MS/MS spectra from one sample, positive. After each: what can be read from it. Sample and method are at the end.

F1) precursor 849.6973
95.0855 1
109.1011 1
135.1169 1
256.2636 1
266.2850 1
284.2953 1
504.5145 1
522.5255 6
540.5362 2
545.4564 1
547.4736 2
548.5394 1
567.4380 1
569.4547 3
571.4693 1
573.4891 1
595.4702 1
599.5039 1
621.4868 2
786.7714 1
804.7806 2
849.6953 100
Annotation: Ion formula probably C53H94NaO6+. Retention time: 695 s. Collision energy 35.

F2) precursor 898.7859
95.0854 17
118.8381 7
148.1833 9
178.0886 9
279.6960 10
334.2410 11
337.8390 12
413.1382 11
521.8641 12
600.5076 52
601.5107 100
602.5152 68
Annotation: Ion formula C57H104NO6+; adduct and structure open. Retention time: 696 s. Collision energy 35.

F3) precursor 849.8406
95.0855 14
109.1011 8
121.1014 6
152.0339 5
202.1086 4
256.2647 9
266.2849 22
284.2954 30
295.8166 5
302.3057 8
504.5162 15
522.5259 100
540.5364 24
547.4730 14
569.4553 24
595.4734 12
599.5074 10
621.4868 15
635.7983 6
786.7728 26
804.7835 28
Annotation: Fragments with one fitting formula: 121.1014 C9H13+, 109.1011 C8H13+, 95.0855 C7H11+. The spectrum may be mixed. Retention time: 696 s. Collision energy 35.

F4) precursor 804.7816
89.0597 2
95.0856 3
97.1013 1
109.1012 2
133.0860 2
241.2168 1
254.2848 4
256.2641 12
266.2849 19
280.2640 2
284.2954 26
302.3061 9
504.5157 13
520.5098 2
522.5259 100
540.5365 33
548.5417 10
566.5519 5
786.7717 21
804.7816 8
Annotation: Likely formula C52H101NO4 ([M+H]+, ion C52H102NO4+). (p = 0.71). Retention time: 697 s. Collision energy 35.
Assigned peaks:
256.2641 C16H34NO+
266.2849 C18H36N+
284.2954 C18H38NO+
302.3061 C18H40NO2+
504.5157 C34H66NO+
522.5259 C34H68NO2+
540.5365 C34H70NO3+
548.5417 C36H70NO2+
566.5519 C36H72NO3+
786.7717 C52H100NO3+ loss of H2O
804.7816 C52H102NO4+ (precursor)

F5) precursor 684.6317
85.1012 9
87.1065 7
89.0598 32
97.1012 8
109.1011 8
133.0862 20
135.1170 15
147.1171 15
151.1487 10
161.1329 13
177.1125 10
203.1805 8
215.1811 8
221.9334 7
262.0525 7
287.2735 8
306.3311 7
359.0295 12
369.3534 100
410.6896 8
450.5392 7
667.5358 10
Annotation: Ion formula C45H82NO3+; adduct and structure open. Retention time: 697 s. Collision energy 35.

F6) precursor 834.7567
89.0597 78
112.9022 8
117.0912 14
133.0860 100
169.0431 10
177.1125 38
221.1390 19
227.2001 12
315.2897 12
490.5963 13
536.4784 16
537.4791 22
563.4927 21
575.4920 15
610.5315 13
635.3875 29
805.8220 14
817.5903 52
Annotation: Ion formula probably C52H100NO6+. A better scan would help confirm this. (p = 0.74) The spectrum may be mixed. Retention time: 698 s. Collision energy 35.
Assigned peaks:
117.0912 C6H13O2+
227.2001 C14H27O2+
315.2897 C19H39O3+
563.4927 C35H65NO4+•
575.4920 C36H65NO4+•

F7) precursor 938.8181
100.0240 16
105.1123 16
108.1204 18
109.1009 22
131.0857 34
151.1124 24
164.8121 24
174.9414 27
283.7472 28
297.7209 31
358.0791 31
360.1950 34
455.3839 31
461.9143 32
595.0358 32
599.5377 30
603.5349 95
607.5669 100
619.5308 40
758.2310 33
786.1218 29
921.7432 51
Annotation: Ion formula C60H108NO6+; adduct and structure open. Retention time: 700 s. Collision energy 35.

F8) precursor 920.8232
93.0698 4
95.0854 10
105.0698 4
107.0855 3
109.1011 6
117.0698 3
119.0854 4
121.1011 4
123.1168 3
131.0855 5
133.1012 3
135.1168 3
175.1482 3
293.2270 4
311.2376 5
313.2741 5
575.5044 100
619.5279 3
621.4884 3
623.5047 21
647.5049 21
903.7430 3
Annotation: Ion formula probably C57H108NO7+. The spectrum may be mixed. Retention time: 702 s. Collision energy 35.

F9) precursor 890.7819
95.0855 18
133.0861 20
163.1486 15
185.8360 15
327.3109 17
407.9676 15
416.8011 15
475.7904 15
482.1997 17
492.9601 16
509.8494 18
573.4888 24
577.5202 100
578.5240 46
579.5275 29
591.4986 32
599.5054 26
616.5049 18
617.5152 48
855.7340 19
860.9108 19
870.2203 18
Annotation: Ion formula C55H104NO7+; adduct and structure open. A better scan would help confirm this. Retention time: 702 s. Collision energy 35.

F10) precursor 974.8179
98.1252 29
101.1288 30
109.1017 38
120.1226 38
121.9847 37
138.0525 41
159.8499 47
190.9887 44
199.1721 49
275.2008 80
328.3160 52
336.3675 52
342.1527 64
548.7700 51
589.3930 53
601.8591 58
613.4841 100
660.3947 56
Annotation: Ion formula probably C63H108NO6+. Some main peaks are unassigned, so the spectrum may be mixed. Retention time: 703 s. Collision energy 35.

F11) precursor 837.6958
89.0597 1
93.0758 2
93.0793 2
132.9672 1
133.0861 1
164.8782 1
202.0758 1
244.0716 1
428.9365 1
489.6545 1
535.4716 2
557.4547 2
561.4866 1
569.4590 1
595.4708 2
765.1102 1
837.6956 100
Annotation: Likely formula C52H94O6 ([M+Na]+, ion C52H94NaO6+). A better scan would help confirm this. (p = 0.86). Retention time: 705 s. Collision energy 35.
Assigned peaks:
244.0716 C12H13NaO4+•
569.4590 C37H61O4+
595.4708 C37H64NaO4+
837.6956 C52H94NaO6+ (precursor)

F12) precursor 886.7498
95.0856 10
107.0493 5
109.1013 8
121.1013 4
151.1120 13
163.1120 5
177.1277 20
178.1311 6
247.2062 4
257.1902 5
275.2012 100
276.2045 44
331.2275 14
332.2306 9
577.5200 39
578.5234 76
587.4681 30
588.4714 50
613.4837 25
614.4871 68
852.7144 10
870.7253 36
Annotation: Ion formula C55H100NO7+; adduct and structure open. A better scan would help confirm this. Retention time: 705 s. Collision energy 35.

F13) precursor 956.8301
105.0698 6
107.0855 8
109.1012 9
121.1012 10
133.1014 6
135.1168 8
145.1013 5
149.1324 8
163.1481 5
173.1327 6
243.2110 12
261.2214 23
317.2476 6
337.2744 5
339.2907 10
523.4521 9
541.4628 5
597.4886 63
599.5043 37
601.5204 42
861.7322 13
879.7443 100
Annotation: Fragments with one fitting formula: 173.1327 C13H17+, 149.1324 C11H17+, 135.1168 C10H15+, 121.1012 C9H13+, 109.1012 C8H13+, 107.0855 C8H11+, 105.0698 C8H9+. Retention time: 705 s. Collision energy 35.

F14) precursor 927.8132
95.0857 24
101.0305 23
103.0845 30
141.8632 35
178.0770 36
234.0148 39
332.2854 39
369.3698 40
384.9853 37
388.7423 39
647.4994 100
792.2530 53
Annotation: Ion formula probably C58H107N2O6+. Another ion of the same compound would help confirm this. Retention time: 705 s. Collision energy 35.

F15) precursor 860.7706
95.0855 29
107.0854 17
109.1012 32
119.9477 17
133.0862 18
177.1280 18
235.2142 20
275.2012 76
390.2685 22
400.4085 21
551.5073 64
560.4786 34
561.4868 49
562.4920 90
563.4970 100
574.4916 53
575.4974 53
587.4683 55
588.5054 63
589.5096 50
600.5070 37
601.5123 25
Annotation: Ion formula C54H102NO6+; adduct and structure open. A better scan would help confirm this. Retention time: 706 s. Collision energy 35.

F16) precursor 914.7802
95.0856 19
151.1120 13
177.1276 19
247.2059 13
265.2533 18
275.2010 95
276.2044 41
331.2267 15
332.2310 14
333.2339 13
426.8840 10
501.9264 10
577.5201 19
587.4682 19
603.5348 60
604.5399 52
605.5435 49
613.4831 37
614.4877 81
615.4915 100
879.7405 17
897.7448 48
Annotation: Ion formula C57H104NO7+; adduct and structure open. A better scan would help confirm this. Retention time: 706 s. Collision energy 35.

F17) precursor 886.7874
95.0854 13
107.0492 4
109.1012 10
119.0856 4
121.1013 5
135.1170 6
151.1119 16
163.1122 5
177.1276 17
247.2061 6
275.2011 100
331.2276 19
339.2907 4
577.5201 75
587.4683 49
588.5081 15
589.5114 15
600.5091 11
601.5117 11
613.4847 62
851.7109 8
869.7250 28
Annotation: Ion formula probably C56H104NO6+. Retention time: 707 s. Collision energy 35.
Assigned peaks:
95.0854 C7H11+
109.1012 C8H13+
121.1013 C9H13+
135.1170 C10H15+
151.1119 C10H15O+
163.1122 C11H15O+
177.1276 C12H17O+
247.2061 C17H27O+
275.2011 C18H27O2+
331.2276 C21H31O3+
339.2907 C21H39O3+
577.5201 C37H69O4+
587.4683 C37H63O5+

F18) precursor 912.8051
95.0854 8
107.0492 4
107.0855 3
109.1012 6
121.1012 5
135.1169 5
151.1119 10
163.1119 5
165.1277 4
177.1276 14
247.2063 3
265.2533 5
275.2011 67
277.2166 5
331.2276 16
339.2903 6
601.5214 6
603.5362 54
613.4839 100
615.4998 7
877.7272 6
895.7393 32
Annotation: Likely formula C58H102O6 ([M+NH4]+, ion C58H106NO6+). (p = 0.87) The spectrum may be mixed. Retention time: 707 s. Collision energy 35.
Assigned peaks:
95.0854 C7H11+
109.1012 C8H13+
121.1012 C9H13+
135.1169 C10H15+
151.1119 C10H15O+
163.1119 C11H15O+
177.1276 C12H17O+
265.2533 C18H33O+
275.2011 C18H27O2+
277.2166 C18H29O2+
331.2276 C21H31O3+
339.2903 C21H39O3+
601.5214 C39H69O4+
603.5362 C39H71O4+
613.4839 C39H65O5+
615.4998 C39H67O5+

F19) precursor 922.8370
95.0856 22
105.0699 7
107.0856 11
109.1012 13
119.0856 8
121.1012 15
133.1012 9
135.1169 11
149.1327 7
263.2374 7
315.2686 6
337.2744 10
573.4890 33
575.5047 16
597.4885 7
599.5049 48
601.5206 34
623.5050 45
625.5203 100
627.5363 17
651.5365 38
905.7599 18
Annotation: Ion formula probably C57H110NO7+. The selected precursor is its M+2 isotope peak. The spectrum may be mixed. Retention time: 707 s. Collision energy 35.

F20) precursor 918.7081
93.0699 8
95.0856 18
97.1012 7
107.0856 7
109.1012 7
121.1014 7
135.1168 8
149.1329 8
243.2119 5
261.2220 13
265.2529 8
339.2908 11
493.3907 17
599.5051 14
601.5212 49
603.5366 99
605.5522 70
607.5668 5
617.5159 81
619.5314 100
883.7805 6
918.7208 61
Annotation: Fragments with one fitting formula: 149.1329 C11H17+, 135.1168 C10H15+, 121.1014 C9H13+, 109.1012 C8H13+, 107.0856 C8H11+, 97.1012 C7H13+, 95.0856 C7H11+, 93.0699 C7H9+. The spectrum may be mixed. Retention time: 708 s. Collision energy 35.

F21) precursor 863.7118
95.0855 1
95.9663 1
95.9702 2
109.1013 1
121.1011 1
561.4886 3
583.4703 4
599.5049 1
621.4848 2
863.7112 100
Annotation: Ion formula probably C54H96NaO6+. Retention time: 708 s. Collision energy 35.
Assigned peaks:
95.0855 C7H11+
109.1013 C8H13+
121.1011 C9H13+
561.4886 C36H65O4+
599.5049 C39H67O4+
621.4848 C39H66NaO4+
863.7112 C54H96NaO6+ (precursor)

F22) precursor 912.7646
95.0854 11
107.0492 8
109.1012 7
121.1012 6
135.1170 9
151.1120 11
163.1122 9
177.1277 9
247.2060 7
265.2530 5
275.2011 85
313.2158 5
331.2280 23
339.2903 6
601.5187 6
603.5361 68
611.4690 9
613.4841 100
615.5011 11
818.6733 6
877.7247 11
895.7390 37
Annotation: Ion formula probably C57H102NO7+. The spectrum may be mixed. Retention time: 709 s. Collision energy 35.
Assigned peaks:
95.0854 C7H11+
107.0492 C7H7O+
109.1012 C8H13+
121.1012 C9H13+
135.1170 C10H15+
151.1120 C10H15O+
163.1122 C11H15O+
177.1277 C12H17O+
247.2060 C17H27O+
265.2530 C18H33O+
275.2011 C18H27O2+
313.2158 C21H29O2+
331.2280 C21H31O3+
339.2903 C21H39O3+
601.5187 C39H69O4+
603.5361 C39H71O4+
611.4690 C39H63O5+
613.4841 C39H65O5+
615.5011 C39H67O5+
895.7390 C57H99O7+ loss of NH3

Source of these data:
Sample origin: Homo sapiens
Instrument: Obitrap ID-X Tribrid
Study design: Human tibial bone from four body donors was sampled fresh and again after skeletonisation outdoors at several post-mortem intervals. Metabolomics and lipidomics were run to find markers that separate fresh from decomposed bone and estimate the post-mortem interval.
This injection: decomposition stage: Fresh; material: tibial bone; time: 2-10 days (fresh, pre-placement); clinical group: deceased body donor; method: reversed-phase C18, positive ESI, lipidomics
Study: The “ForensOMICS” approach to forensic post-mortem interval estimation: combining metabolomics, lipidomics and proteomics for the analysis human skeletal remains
